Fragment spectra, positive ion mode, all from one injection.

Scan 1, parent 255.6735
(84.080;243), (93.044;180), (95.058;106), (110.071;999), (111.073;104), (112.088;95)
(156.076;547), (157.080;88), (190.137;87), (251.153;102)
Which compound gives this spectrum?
Unassigned. Retention 2.4 min.

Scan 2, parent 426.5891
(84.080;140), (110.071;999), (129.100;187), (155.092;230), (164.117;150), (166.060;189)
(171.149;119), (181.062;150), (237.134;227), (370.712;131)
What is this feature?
Small ions: 84.080 C5H10N+. Retention 3.4 min.

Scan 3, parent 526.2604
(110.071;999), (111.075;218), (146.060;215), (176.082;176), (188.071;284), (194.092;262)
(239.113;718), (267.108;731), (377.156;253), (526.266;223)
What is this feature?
Ion C22H36N7O8+, likely [M+H]+ of C22H35N7O8; structure open. Likely class: Polypeptides. Estimated probability 0.88. Retention 2.9 min.
Structure candidates for C22H35N7O8 [M+H]+, most likely first: CC(C)CC(NC(=O)C(CCC(N)=O)NC(=O)C(CCC(=O)O)NC(=O)C(N)Cc1cnc[nH]1)C(=O)O (in silico) (0.09); CCC(C)C(NC(=O)C(CCC(N)=O)NC(=O)C(CCC(=O)O)NC(=O)C(N)Cc1cnc[nH]1)C(=O)O (in silico) (0.05); something else (0.86)
Assigned peaks: m/z 110.071 C5H8N3+; m/z 146.060 C9H8NO+; m/z 176.082 C9H10N3O+; m/z 188.071 C11H10NO2+; m/z 194.092 C9H12N3O2+; m/z 377.156 C16H21N6O5+ (C6H15NO3 lost); m/z 526.266 precursor

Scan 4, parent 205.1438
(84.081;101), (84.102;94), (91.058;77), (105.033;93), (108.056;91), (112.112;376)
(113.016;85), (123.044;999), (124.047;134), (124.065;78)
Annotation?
Small ions: 112.112 C7H14N+, 84.081 C5H10N+. Retention 2.0 min.

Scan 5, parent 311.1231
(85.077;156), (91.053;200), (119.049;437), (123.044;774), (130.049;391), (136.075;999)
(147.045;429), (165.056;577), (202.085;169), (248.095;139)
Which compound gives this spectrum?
Likely Glutamyltyrosine, NC(CCC(=O)NC(Cc1ccc(O)cc1)C(=O)O)C(=O)O (C14H18N2O6, [M+H]+). Estimated probability 0.78. Retention 2.2 min.
Structure candidates for C14H18N2O6 [M+H]+, most likely first: Glutamyltyrosine, NC(CCC(=O)NC(Cc1ccc(O)cc1)C(=O)O)C(=O)O (0.78); something else (0.22)
Assigned peaks: m/z 85.077 C4H9N2+; m/z 91.053 C7H7+ benzyl/tropylium; m/z 119.049 C8H7O+ (C6H12N2O5 lost); m/z 123.044 C7H7O2+ (C7H12N2O4 lost); m/z 130.049 C5H8NO3+ (C9H11NO3 lost); m/z 136.075 C8H10NO+ tyrosine immonium; m/z 147.045 C9H7O2+ (C5H12N2O4 lost); m/z 165.056 C9H9O3+ (C5H10N2O3 lost)

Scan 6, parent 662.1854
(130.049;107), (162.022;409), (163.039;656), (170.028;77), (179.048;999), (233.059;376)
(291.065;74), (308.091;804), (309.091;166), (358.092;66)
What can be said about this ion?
Ion C26H36N3O15S+, likely [M+H]+ of C26H35N3O15S; structure open. Likely class: Carboxylic acids and derivatives. Estimated probability 0.89. Retention 3.5 min.
Assigned peaks: m/z 130.049 C5H8NO3+; m/z 162.022 C5H8NO3S+; m/z 163.039 C9H7O3+

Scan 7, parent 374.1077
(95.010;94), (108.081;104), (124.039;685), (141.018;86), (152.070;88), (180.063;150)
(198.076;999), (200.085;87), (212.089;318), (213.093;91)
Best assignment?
Ion C15H20NO10+, likely [M+H]+ of C15H19NO10; structure open. Likely class: Organooxygen compounds. A better scan would help confirm this. Estimated probability 0.90. Retention 2.3 min.
Structure candidates for C15H19NO10 [M+H]+, most likely first: O=C(OCC(O)COC1OC(C(=O)O)C(O)C(O)C1O)c1cccnc1 (in silico) (0.13); O=C(OCC(CO)OC1OC(C(=O)O)C(O)C(O)C1O)c1cccnc1 (in silico) (0.06); something else (0.81)
Assigned peaks: m/z 108.081 C7H10N+; m/z 124.039 C6H6NO2+; m/z 141.018 C6H5O4+; m/z 152.070 C8H10NO2+; m/z 198.076 C9H12NO4+ (C6H8O6 lost)

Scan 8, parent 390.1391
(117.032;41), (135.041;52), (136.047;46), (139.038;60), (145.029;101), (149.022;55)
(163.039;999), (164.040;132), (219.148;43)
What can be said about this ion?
Tentative composition C16H24NO10+. The call may need more than this one scan. Estimated probability 0.66. Retention 2.0 min.
Assigned peaks: m/z 139.038 C7H7O3+; m/z 145.029 C9H5O2+; m/z 163.039 C9H7O3+

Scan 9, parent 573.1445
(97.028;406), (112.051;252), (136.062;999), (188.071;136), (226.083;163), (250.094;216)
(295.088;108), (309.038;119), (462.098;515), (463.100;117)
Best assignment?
Tentatively Nc1ccn(C2OC(CO)C(O)C2OP(=O)(O)OCC2OC(n3cnc4c(N)ncnc43)C(O)C2O)c(=O)n1 or a related isomer (C19H25N8O11P, [M+H]+). Likely class: Pyrimidine nucleotides. Estimated probability 0.52. Retention 3.1 min.
Structure candidates for C19H25N8O11P [M+H]+, most likely first: Nc1ccn(C2OC(COP(=O)(O)OC3C(CO)OC(n4cnc5c(N)ncnc54)C3O)C(O)C2O)c(=O)n1 (0.17); Nc1ccn(C2OC(COP(=O)(O)OC3C(O)C(CO)OC3n3cnc4c(N)ncnc43)C(O)C2O)c(=O)n1 (0.15); Nc1ccn(C2OC(CO)C(O)C2OP(=O)(O)OCC2OC(n3cnc4c(N)ncnc43)C(O)C2O)c(=O)n1 (0.13); CpA, Nc1ccn(C2OC(CO)C(OP(=O)(O)OCC3OC(n4cnc5c(N)ncnc54)C(O)C3O)C2O)c(=O)n1 (0.05); something else (0.50)
Assigned peaks: m/z 97.028 C5H5O2+; m/z 136.062 C5H6N5+

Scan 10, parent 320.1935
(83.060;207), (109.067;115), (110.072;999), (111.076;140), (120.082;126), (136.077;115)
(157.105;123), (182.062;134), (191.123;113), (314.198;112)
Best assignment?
Small ions: 136.077 C8H10NO+, 120.082 C8H10N+. Retention 3.3 min.

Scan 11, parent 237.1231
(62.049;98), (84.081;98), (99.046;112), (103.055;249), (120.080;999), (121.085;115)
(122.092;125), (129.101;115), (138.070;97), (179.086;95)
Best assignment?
Ion C12H17N2O3+, likely [M+H]+ of C12H16N2O3; structure open. Estimated probability 0.81. Retention 2.2 min.
Assigned peaks: m/z 84.081 C5H10N+ (C7H7NO3 lost); m/z 103.055 C8H7+ (C4H10N2O3 lost); m/z 120.080 C8H10N+ (C4H7NO3 lost)

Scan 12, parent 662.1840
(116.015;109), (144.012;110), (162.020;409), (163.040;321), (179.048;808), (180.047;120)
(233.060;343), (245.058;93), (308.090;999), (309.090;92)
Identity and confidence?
Ion C26H36N3O15S+, likely [M+H]+ of C26H35N3O15S; structure open. Likely class: Carboxylic acids and derivatives. Estimated probability 0.88. Retention 2.2 min.
Assigned peaks: m/z 144.012 C5H6NO2S+; m/z 163.040 C9H7O3+; m/z 180.047 C9H10NOS+

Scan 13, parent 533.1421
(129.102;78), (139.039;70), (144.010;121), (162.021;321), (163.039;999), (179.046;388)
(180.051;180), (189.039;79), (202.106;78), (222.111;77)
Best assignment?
Unassigned. Retention 2.5 min.

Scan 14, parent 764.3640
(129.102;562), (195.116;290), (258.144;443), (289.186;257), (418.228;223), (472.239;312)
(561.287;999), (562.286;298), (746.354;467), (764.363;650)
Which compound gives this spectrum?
Tentatively CC(=O)NC1C(O)OC(CO)C(O)C1OC(C)C(=O)NC(C)C(=O)NC(CCC(=O)NC(CCCCN)C(=O)NC(C)C(=O)NC(C)C(=O)O)C(=O)O or a related isomer (C31H53N7O15, [M+H]+). Estimated probability 0.58. Retention 3.1 min.
Structure candidates for C31H53N7O15 [M+H]+, most likely first: CC(=O)NC1C(O)OC(CO)C(O)C1OC(C)C(=O)NC(C)C(=O)NC(CCC(=O)NC(CCCCN)C(=O)NC(C)C(=O)NC(C)C(=O)O)C(=O)O (0.58); something else (0.42)
Assigned peaks: m/z 195.116 C15H15+; m/z 258.144 C11H20N3O4+; m/z 289.186 C12H25N4O4+; m/z 746.354 C31H52N7O14+ (H2O lost); m/z 764.363 precursor

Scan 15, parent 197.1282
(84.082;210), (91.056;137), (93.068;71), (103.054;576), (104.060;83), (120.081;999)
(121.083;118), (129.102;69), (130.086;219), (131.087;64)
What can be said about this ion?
Tentatively Methyl l-phenylalaninate, COC(=O)C(N)Cc1ccccc1 or a related isomer (C10H13NO2, [M+NH4]+). Estimated probability 0.52. Retention 2.1 min.
Structure candidates for C10H13NO2 [M+NH4]+, most likely first: Methyl l-phenylalaninate, COC(=O)C(N)Cc1ccccc1 (0.41); N-(2-hydroxy-2-phenylethyl)acetamide, CC(=O)NCC(O)c1ccccc1 (0.04); something else (0.55)
Assigned peaks: m/z 84.082 C5H10N+ (C5H7NO2 lost); m/z 103.054 C8H7+ (C2H10N2O2 lost); m/z 120.081 C8H10N+ (C2H7NO2 lost); m/z 130.086 C6H12NO2+ (C4H5N lost)

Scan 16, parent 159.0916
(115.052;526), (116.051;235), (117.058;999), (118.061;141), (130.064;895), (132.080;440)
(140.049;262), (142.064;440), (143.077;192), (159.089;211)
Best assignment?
Tentative composition C10H11N2+. May be an in-source fragment. Retention 3.0 min.

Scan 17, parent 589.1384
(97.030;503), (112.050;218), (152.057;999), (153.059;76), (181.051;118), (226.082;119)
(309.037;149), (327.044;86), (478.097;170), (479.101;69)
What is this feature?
Tentatively Nc1ccn(C2OC(COP(=O)(O)OC3C(CO)OC(n4cnc5c(=O)[nH]c(N)nc54)C3O)C(O)C2O)c(=O)n1 or a related isomer (C19H25N8O12P, [M+H]+). Estimated probability 0.52. Retention 2.8 min.
Structure candidates for C19H25N8O12P [M+H]+, most likely first: Nc1ccn(C2OC(COP(=O)(O)OC3C(CO)OC(n4cnc5c(=O)[nH]c(N)nc54)C3O)C(O)C2O)c(=O)n1 (0.14); N=c1ccn(C2OC(CO)C(O)C2OP(=O)(O)OCC2OC(n3cnc4c(O)nc(=N)[nH]c43)C(O)C2O)c(O)n1 (0.12); Nc1ccn(C2OC(CO)C(OP(=O)(O)OCC3OC(n4cnc5c(=O)[nH]c(N)nc54)C(O)C3O)C2O)c(=O)n1 (0.06); something else (0.68)
Assigned peaks: m/z 97.030 C5H5O2+; m/z 112.050 C4H6N3O+; m/z 152.057 C5H6N5O+

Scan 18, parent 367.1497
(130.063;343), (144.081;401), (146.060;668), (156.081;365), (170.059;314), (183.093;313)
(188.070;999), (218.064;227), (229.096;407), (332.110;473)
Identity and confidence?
Tentatively 1-beta-D-Glucopyranosyl-L-tryptophan, NC(Cc1cn(C2OC(CO)C(O)C(O)C2O)c2ccccc12)C(=O)O (C17H22N2O7, [M+H]+). Likely class: Nucleoside and nucleotide analogues. Estimated probability 0.69. Retention 3.4 min.
Structure candidates for C17H22N2O7 [M+H]+, most likely first: 1-beta-D-Glucopyranosyl-L-tryptophan, NC(Cc1cn(C2OC(CO)C(O)C(O)C2O)c2ccccc12)C(=O)O (0.69); Tryptophan 2-C-mannoside, NC(Cc1c(C2OC(CO)C(O)C(O)C2O)[nH]c2ccccc12)C(=O)O (0.09); something else (0.22)
Assigned peaks: m/z 144.081 C10H10N+; m/z 146.060 C9H8NO+; m/z 156.081 C11H10N+; m/z 170.059 C11H8NO+ (C6H15NO6 lost); m/z 183.093 C12H11N2+ (C5H12O7 lost); m/z 188.070 C11H10NO2+ (C6H13NO5 lost); m/z 229.096 C13H13N2O2+ (C4H10O5 lost)

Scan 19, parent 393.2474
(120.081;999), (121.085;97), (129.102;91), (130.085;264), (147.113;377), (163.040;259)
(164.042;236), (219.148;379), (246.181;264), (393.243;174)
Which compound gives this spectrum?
Tentatively phenylalanylvalyllysine, CC(C)C(NC(=O)C(N)Cc1ccccc1)C(=O)NC(CCCCN)C(=O)O or a related isomer (C20H32N4O4, [M+H]+). Likely class: Polypeptides. Estimated probability 0.53. Retention 2.1 min.
Structure candidates for C20H32N4O4 [M+H]+, most likely first: phenylalanylvalyllysine, CC(C)C(NC(=O)C(N)Cc1ccccc1)C(=O)NC(CCCCN)C(=O)O (0.46); something else (0.54)
Assigned peaks: m/z 120.081 C8H10N+; m/z 147.113 C6H15N2O2+; m/z 163.040 C9H7O3+; m/z 219.148 C13H19N2O+ (C7H14N2O3 lost); m/z 246.181 C11H24N3O3+ (C9H9NO lost)

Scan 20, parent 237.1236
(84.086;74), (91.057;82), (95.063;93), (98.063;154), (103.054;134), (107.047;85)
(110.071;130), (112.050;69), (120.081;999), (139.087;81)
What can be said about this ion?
Ion C12H17N2O3+, likely [M+H]+ of C12H16N2O3; structure open. Likely class: Carboxylic acids and derivatives. Estimated probability 0.79. Retention 2.9 min.
Structure candidates for C12H16N2O3 [M+H]+, most likely first: beta-Ala-Phe, NCCC(=O)NC(Cc1ccccc1)C(=O)O (0.15); something else (0.85)
Assigned peaks: m/z 103.054 C8H7+ (C4H10N2O3 lost); m/z 120.081 C8H10N+ (C4H7NO3 lost); m/z 139.087 C7H11N2O+ (C5H6O2 lost)

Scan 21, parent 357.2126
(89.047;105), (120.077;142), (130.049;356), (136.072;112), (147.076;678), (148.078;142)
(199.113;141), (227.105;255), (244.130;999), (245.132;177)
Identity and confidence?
Tentative composition C16H29N4O5+. A better scan would help confirm this. Estimated probability 0.61. Retention 3.4 min.
Structure candidates for C16H28N4O5 [M+H]+, most likely first: Ile-Pro-Gln, CCC(C)C(N)C(=O)N1CCCC1C(=O)NC(CCC(N)=O)C(=O)O (0.21); Leu-Pro-Gln, CC(C)CC(N)C(=O)N1CCCC1C(=O)NC(CCC(N)=O)C(=O)O (0.11); something else (0.68)
Assigned peaks: m/z 120.077 C3H10N3O2+; m/z 136.072 C3H10N3O3+; m/z 147.076 C5H11N2O3+; m/z 199.113 C14H15O+ (C2H14N4O4 lost); m/z 227.105 C13H13N3O+•; m/z 244.130 C10H18N3O4+ (C6H11NO lost)

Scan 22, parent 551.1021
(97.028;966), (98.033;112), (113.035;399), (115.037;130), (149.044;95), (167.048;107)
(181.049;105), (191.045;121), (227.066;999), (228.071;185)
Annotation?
Tentative composition C18H24N4O14P+. Estimated probability 0.61. Retention 3.2 min.
Structure candidates for C18H23N4O14P [M+H]+, most likely first: Uridylyl-(3',5')-uridine, O=c1ccn(C2OC(COP(=O)(O)OC3C(CO)OC(n4ccc(=O)[nH]c4=O)C3O)C(O)C2O)c(=O)[nH]1 (0.39); O=c1ccn(C2OC(COP(=O)(O)OC3C(O)C(CO)OC3n3ccc(=O)[nH]c3=O)C(O)C2O)c(=O)[nH]1 (0.08); O=c1ccn(C2OC(COP(=O)(O)OCC3OC(n4ccc(=O)[nH]c4=O)C(O)C3O)C(O)C2O)c(=O)[nH]1 (0.06); something else (0.47)
Assigned peaks: m/z 97.028 C5H5O2+; m/z 113.035 C4H5N2O2+; m/z 149.044 C5H9O5+; m/z 191.045 C9H7N2O3+; m/z 227.066 C9H11N2O5+

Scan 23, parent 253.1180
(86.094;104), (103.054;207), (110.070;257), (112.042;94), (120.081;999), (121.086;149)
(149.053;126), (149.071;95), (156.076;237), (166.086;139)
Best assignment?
Ion C12H17N2O4+, likely [M+H]+ of C12H16N2O4; structure open. Likely class: Carboxylic acids and derivatives. Estimated probability 0.80. Retention 2.4 min.
Assigned peaks: m/z 103.054 C8H7+ (C4H10N2O4 lost); m/z 120.081 C8H10N+ (C4H7NO4 lost); m/z 149.071 C8H9N2O+ (C4H8O3 lost); m/z 166.086 C9H12NO2+ (C3H5NO2 lost)

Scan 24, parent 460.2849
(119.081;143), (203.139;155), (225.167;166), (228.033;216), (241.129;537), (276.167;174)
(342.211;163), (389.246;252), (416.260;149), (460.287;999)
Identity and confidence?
Small ions: 119.081 C4H11N2O2+. Retention 2.1 min.

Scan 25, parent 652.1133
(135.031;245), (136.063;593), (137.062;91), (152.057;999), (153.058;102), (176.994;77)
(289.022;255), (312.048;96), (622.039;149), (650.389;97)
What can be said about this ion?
Tentative composition C20H28N7O14P2+. A better scan would help confirm this. Estimated probability 0.59. Retention 3.5 min.
Structure candidates for C20H27N7O14P2 [M+H]+, most likely first: Cc1cn(C2CC(O)C(COP(=O)(O)OC3CC(n4cnc5c(=O)[nH]c(N)nc54)OC3COP(=O)(O)O)O2)c(=O)[nH]c1=O (0.21); Cc1cn(C2CC(OP(=O)(O)OCC3OC(n4cnc5c(=O)[nH]c(N)nc54)CC3O)C(COP(=O)(O)O)O2)c(=O)[nH]c1=O (0.03); Cc1cn(C2CC(OP(=O)(O)OCC3OC(n4cnc5c(=O)[nH]c(N)nc54)CC3OP(=O)(O)O)C(CO)O2)c(=O)[nH]c1=O (0.03); something else (0.73)
Assigned peaks: m/z 176.994 C5H6O5P+

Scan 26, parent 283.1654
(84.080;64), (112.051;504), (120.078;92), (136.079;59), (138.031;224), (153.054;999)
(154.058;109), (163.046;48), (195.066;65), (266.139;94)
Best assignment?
Tentative composition C14H23N2O4+. Estimated probability 0.59. Retention 3.5 min.
Assigned peaks: m/z 84.080 C5H10N+ (C9H13NO4 lost); m/z 138.031 C7H6O3+•; m/z 153.054 C8H9O3+ (C6H14N2O lost); m/z 195.066 C10H11O4+ (C4H12N2 lost); m/z 266.139 C14H20NO4+ (NH3 lost)

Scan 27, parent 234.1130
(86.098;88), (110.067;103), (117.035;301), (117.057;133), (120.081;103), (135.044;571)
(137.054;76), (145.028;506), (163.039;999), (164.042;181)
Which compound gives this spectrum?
Ion C13H16NO3+, likely [M+H]+ of C13H15NO3; structure open. Likely class: Cinnamic acids and derivatives. Estimated probability 0.82. Retention 3.5 min.
Structure candidates for C13H15NO3 [M+H]+, most likely first: 3-(3,4-dihydroxyphenyl)-1-pyrrolidin-1-ylprop-2-en-1-one, O=C(C=Cc1ccc(O)c(O)c1)N1CCCC1 (0.49); something else (0.51)
Assigned peaks: m/z 117.035 C8H5O+ (C5H11NO2 lost); m/z 117.057 C8H7N+•; m/z 120.081 C8H10N+ (C5H6O3 lost); m/z 135.044 C8H7O2+ (C5H9NO lost); m/z 145.028 C9H5O2+ (C4H11NO lost); m/z 163.039 C9H7O3+ (C4H9N lost)

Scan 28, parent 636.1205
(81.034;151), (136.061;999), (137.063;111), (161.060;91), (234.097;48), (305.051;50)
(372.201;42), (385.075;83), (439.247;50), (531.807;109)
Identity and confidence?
Ion C20H28N7O13P2+, likely [M+H]+ of C20H27N7O13P2; structure open. Estimated probability 0.74. Retention 3.4 min.
Structure candidates for C20H27N7O13P2 [M+H]+, most likely first: Cc1cn(C2CC(O)C(COP(=O)(O)OC3CC(n4cnc5c(N)ncnc54)OC3COP(=O)(O)O)O2)c(=O)[nH]c1=O (0.43); Cc1cn(C2CC(OP(=O)(O)OCC3OC(n4cnc5c(N)ncnc54)CC3O)C(COP(=O)(O)O)O2)c(=O)[nH]c1=O (0.04); something else (0.53)
Assigned peaks: m/z 81.034 C5H5O+

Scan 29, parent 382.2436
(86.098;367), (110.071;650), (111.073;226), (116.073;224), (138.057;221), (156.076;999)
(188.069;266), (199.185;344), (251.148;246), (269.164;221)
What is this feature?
Tentatively CCC(C)C(NC(=O)C(N)CC(C)C)C(=O)NC(Cc1cnc[nH]1)C(=O)O or a related isomer (C18H31N5O4, [M+H]+). Likely class: Polypeptides. A better scan would help confirm this. Estimated probability 0.51. Retention 3.2 min.
Assigned peaks: m/z 110.071 C5H8N3+; m/z 156.076 C6H10N3O2+; m/z 188.069 C9H8N4O+•; m/z 269.164 C17H21N2O+ (CH11N3O3 lost)

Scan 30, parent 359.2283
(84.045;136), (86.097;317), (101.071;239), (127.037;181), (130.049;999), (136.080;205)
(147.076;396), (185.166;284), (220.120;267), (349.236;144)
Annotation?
Ion C16H31N4O5+, likely [M+H]+ of C16H30N4O5; structure open. Likely class: Polypeptides. A better scan would help confirm this. Estimated probability 0.93. Retention 2.4 min.
Structure candidates for C16H30N4O5 [M+H]+, most likely first: Val-Leu-Gln, CC(C)CC(NC(=O)C(N)C(C)C)C(=O)NC(CCC(N)=O)C(=O)O (0.27); Val-Ile-Gln, CCC(C)C(NC(=O)C(N)C(C)C)C(=O)NC(CCC(N)=O)C(=O)O (0.10); something else (0.63)
Assigned peaks: m/z 84.045 C4H6NO+; m/z 86.097 C5H12N+; m/z 101.071 C4H9N2O+; m/z 127.037 C4H5N3O2+•; m/z 147.076 C5H11N2O3+; m/z 185.166 C10H21N2O+ (C6H10N2O4 lost)

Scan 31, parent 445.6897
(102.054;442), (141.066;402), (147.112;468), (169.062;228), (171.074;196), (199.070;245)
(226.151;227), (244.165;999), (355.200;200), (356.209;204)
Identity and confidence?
Small ions: 147.112 C6H15N2O2+, 102.054 C4H8NO2+. Retention 2.4 min.

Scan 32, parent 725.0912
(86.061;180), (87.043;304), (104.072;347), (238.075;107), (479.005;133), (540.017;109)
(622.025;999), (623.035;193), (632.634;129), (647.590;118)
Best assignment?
Small ions: 104.072 C4H10NO2+, 86.061 C4H8NO+. Retention 2.6 min.

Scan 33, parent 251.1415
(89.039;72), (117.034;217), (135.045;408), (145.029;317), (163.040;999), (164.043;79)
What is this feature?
Likely Caffeoyl putrescin, NCCCCNC(=O)C=Cc1ccc(O)c(O)c1 (C13H18N2O3, [M+H]+). Retention 3.5 min.

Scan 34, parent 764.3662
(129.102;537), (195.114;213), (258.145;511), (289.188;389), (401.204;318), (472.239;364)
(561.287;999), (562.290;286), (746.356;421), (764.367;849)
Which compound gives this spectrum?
Tentatively CC(=O)NC1C(O)OC(CO)C(O)C1OC(C)C(=O)NC(C)C(=O)NC(CCC(=O)NC(CCCCN)C(=O)NC(C)C(=O)NC(C)C(=O)O)C(=O)O or a related isomer (C31H53N7O15, [M+H]+). Likely class: Polypeptides. Estimated probability 0.61. Retention 3.5 min.
Structure candidates for C31H53N7O15 [M+H]+, most likely first: CC(=O)NC1C(O)OC(CO)C(O)C1OC(C)C(=O)NC(C)C(=O)NC(CCC(=O)NC(CCCCN)C(=O)NC(C)C(=O)NC(C)C(=O)O)C(=O)O (0.61); something else (0.39)
Assigned peaks: m/z 195.114 C10H15N2O2+; m/z 289.188 C12H25N4O4+; m/z 561.287 C23H41N6O10+; m/z 746.356 C31H52N7O14+ (H2O lost); m/z 764.367 precursor

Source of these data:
Source: Solanum tuberosum
MS platform: maXis Impact
Preparation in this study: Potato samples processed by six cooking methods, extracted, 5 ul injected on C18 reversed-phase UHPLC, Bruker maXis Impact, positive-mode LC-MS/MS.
Flesh color: Red
Treatment: Steamed
Material: potato tuber
Strain: Mountain Rose
Method: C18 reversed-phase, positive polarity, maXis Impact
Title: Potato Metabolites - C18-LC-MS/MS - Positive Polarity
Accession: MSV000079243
